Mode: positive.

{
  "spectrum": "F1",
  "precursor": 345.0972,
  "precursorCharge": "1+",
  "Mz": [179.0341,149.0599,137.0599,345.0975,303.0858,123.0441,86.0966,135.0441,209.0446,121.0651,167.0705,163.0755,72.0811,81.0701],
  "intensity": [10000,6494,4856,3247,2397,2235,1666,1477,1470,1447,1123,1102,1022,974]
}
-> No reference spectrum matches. No confident formula. Losses from the precursor: C2H2O to 303.0858. Small ions: 86.0966 C5H12N+, 81.0701 C6H9+, 72.0811 C4H10N+. It comes off at 2.6 min.

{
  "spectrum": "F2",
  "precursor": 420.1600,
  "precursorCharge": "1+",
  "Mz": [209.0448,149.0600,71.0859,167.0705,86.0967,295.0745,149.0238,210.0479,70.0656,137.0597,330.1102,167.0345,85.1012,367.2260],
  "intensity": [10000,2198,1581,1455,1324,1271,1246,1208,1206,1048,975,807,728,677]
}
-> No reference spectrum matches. Ranked ion formulas (unconfirmed): C20H26N3O5S+ 0.12. Small ions: 86.0967 C5H12N+, 85.1012 C6H13+, 71.0859 C5H11+, 70.0656 C4H8N+. It comes off at 2.7 min.

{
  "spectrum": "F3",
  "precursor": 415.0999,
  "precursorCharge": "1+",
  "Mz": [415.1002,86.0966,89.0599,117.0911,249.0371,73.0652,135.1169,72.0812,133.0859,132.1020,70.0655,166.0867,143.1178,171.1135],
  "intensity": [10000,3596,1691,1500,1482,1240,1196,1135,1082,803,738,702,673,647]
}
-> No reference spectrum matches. Ranked ion formulas (unconfirmed): C16H19N2O11+ 0.23. Small ions: 135.1169 C10H15+, 89.0599 C4H9O2+, 86.0966 C5H12N+, 73.0652 C4H9O+, 72.0812 C4H10N+, 70.0655 C4H8N+. It comes off at 2.6 min.

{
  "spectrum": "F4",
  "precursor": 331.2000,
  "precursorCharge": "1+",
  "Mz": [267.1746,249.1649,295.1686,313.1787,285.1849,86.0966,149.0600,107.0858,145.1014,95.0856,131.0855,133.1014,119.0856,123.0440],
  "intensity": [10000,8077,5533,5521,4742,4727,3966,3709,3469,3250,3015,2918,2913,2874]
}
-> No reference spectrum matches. No confident formula. Small ions: 145.1014 C11H13+, 133.1014 C10H13+, 131.0855 C10H11+, 119.0856 C9H11+, 107.0858 C8H11+, 95.0856 C7H11+, 86.0966 C5H12N+. It comes off at 2.6 min.

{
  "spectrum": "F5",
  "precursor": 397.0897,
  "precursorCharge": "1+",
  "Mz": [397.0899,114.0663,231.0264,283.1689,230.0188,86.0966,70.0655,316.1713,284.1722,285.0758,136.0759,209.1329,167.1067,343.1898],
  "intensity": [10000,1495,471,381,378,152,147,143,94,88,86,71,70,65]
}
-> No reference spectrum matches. No confident formula. Small ions: 86.0966 C5H12N+, 70.0655 C4H8N+. It comes off at 2.6 min.

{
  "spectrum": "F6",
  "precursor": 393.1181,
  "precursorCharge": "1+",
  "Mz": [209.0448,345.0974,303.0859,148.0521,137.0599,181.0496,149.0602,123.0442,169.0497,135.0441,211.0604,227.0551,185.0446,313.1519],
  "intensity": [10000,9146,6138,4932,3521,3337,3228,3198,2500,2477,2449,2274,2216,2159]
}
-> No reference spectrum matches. No confident formula. Losses from the precursor: HPO3 to 313.1519. It comes off at 2.6 min.

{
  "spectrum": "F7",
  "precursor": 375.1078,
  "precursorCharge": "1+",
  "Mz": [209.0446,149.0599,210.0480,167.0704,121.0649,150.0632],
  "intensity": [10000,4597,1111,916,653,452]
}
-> Ion formula probably C19H19O8+. Confidence 0.81. It comes off at 2.6 min.
Assigned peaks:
  m/z 121.0649 C8H9O+
  m/z 149.0599 C9H9O2+
  m/z 167.0704 C9H11O3+
  m/z 209.0446 C10H9O5+ (loss of C9H10O3)

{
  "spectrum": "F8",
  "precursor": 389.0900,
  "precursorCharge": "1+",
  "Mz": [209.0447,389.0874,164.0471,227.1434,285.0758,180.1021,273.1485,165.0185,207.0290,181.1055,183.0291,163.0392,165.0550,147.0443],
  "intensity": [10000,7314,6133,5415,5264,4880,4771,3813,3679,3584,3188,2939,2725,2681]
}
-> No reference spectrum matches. No confident formula. It comes off at 2.7 min.

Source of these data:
Source: Rattus norvegicus
MS platform: Q Exactive
Study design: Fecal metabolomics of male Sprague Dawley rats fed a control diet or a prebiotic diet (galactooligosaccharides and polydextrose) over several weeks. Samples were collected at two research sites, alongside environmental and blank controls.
Sample: material: feces
Project: ONR RatStudy
Repository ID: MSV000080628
